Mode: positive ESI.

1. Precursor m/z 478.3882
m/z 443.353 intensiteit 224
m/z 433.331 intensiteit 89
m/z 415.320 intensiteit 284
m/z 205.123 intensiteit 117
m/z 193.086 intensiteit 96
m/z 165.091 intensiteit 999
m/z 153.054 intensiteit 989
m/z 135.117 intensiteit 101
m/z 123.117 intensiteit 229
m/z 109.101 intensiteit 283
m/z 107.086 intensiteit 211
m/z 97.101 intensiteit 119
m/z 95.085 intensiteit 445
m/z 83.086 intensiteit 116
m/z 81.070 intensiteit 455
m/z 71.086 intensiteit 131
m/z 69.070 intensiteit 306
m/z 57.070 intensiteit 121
Ion formula probably C29H52NO4+. This ion alone may not settle the call. Confidence 0.69. RT = 345 s.
Peak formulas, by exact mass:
- m/z 443.353 C29H47O3+ loss of H2O + NH3
- m/z 433.331 C27H45O4+ loss of C2H7N
- m/z 415.320 C27H43O3+ loss of C2H9NO
- m/z 205.123 C13H17O2+
- m/z 193.086 C11H13O3+
- m/z 165.091 C10H13O2+
- m/z 153.054 C8H9O3+
- m/z 135.117 C10H15+
- m/z 123.117 C9H15+
- m/z 109.101 C8H13+
- m/z 107.086 C8H11+
- m/z 97.101 C7H13+
- m/z 95.085 C7H11+
- m/z 83.086 C6H11+
- m/z 81.070 C6H9+
- m/z 71.086 C5H11+
- m/z 69.070 C5H9+
- m/z 57.070 C4H9+

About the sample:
Organism: Mus musculus
Instrument: Q Exactive
Preparation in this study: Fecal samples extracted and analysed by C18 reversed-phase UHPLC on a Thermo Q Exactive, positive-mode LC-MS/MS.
Strain: C57BL/6N
Method: C18 RP UHPLC, Q Exactive, positive mode
Material: feces
Latitude and longitude as deposited: 42.06 N, 87.67 W
Time: day 2 of sleep disruption
Treatment: control (no sleep disruption)
Medium: regular chow diet
Study: ONR MouseStudy
Accession: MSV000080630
